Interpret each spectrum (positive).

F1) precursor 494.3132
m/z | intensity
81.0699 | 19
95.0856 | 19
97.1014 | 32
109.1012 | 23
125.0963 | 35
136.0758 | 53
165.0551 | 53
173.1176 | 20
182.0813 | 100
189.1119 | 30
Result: Likely formula C27H43NO7 ([M+H]+, ion C27H44NO7+). Likely class: Carboxylic acids and derivatives. A better scan would help confirm this. Estimated probability 0.88. Retention time: 228 s.
Assigned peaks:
  m/z 81.0699 C6H9+
  m/z 95.0856 C7H11+
  m/z 97.1014 C7H13+
  m/z 109.1012 C8H13+
  m/z 125.0963 C8H13O+
  m/z 136.0758 C8H10NO+
  m/z 165.0551 C9H9O3+
  m/z 173.1176 C9H17O3+
  m/z 182.0813 C9H12NO3+
  m/z 189.1119 C9H17O4+

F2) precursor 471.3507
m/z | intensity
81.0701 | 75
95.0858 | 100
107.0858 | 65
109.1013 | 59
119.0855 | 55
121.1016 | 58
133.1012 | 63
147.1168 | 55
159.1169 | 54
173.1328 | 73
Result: Fragments with one fitting formula: 173.1328 C13H17+, 159.1169 C12H15+, 147.1168 C11H15+, 133.1012 C10H13+, 121.1016 C9H13+, 119.0855 C9H11+, 109.1013 C8H13+, 107.0858 C8H11+, 95.0858 C7H11+, 81.0701 C6H9+. Retention time: 303 s.

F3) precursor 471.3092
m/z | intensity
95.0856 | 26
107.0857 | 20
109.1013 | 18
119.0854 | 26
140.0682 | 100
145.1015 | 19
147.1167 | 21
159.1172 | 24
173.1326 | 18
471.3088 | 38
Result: Ion formula C29H43O5+; adduct and structure open. Estimated probability 0.91. Retention time: 231 s.
Assigned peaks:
  m/z 95.0856 C7H11+
  m/z 107.0857 C8H11+
  m/z 109.1013 C8H13+
  m/z 119.0854 C9H11+
  m/z 145.1015 C11H13+
  m/z 147.1167 C11H15+
  m/z 159.1172 C12H15+
  m/z 173.1326 C13H17+
  m/z 471.3088 precursor

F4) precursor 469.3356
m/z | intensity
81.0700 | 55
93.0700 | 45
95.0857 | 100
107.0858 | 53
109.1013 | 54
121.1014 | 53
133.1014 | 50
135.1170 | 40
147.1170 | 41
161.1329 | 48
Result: Likely formula C30H44O4 ([M+H]+, ion C30H45O4+). Likely class: Prenol lipids. Estimated probability 0.79. Retention time: 304 s.
Assigned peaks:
  m/z 81.0700 C6H9+
  m/z 93.0700 C7H9+
  m/z 95.0857 C7H11+
  m/z 107.0858 C8H11+
  m/z 109.1013 C8H13+
  m/z 121.1014 C9H13+
  m/z 133.1014 C10H13+
  m/z 135.1170 C10H15+
  m/z 147.1170 C11H15+
  m/z 161.1329 C12H17+

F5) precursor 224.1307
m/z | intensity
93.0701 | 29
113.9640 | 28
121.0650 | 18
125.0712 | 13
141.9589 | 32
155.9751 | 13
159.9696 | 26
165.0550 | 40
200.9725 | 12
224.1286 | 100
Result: Not annotated. Retention time: 289 s.

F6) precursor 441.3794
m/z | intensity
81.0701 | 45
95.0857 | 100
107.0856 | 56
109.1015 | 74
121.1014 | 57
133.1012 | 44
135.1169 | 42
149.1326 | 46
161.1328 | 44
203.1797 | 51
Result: Formula candidates: C24H49N4O3+ (score 0.24, explains 100%). Fragments with one fitting formula: 161.1328 C12H17+, 149.1326 C11H17+, 135.1169 C10H15+, 133.1012 C10H13+, 121.1014 C9H13+, 109.1015 C8H13+, 107.0856 C8H11+, 95.0857 C7H11+, 81.0701 C6H9+. Retention time: 267 s.

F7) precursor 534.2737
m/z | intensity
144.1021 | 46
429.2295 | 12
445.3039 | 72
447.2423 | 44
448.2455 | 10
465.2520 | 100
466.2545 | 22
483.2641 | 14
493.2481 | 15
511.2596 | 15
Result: Formula candidates: C25H44NO9S+ (score 0.30, explains 92%). Retention time: 246 s.

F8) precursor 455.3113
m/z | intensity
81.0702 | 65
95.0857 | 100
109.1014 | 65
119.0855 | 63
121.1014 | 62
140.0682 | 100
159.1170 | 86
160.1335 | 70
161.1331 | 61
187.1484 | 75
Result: Ion formula C29H43O4+; adduct and structure open. Estimated probability 1.00. Retention time: 272 s.
Assigned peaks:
  m/z 81.0702 C6H9+
  m/z 95.0857 C7H11+
  m/z 109.1014 C8H13+
  m/z 119.0855 C9H11+
  m/z 121.1014 C9H13+
  m/z 159.1170 C12H15+
  m/z 161.1331 C12H17+
  m/z 187.1484 C14H19+

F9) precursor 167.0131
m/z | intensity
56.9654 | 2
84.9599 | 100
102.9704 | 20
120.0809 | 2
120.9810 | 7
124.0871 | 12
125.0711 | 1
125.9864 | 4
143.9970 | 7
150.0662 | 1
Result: Reads as inorganic or metal-containing ion. Estimated probability 0.80. Retention time: 273 s.

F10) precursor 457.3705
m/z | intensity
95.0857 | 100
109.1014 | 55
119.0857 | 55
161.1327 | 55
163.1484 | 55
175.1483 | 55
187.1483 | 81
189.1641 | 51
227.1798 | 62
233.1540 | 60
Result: Likely formula C30H48O3 ([M+H]+, ion C30H49O3+). A better scan would help confirm this. Estimated probability 0.77. Retention time: 280 s.
Assigned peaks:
  m/z 95.0857 C7H11+
  m/z 109.1014 C8H13+
  m/z 119.0857 C9H11+
  m/z 161.1327 C12H17+
  m/z 163.1484 C12H19+
  m/z 175.1483 C13H19+
  m/z 187.1483 C14H19+
  m/z 189.1641 C14H21+
  m/z 227.1798 C17H23+
  m/z 233.1540 C15H21O2+

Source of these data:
Source: Mus musculus
Instrument: Q Exactive
Study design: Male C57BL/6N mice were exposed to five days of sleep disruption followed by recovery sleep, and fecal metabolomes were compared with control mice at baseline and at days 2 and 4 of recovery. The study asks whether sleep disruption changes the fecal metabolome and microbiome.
Strain: C57BL/6N
Material: feces
Method: C18 UHPLC, Q Exactive, positive mode
Data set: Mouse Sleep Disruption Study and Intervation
Tags: Sleep Disruption
Repository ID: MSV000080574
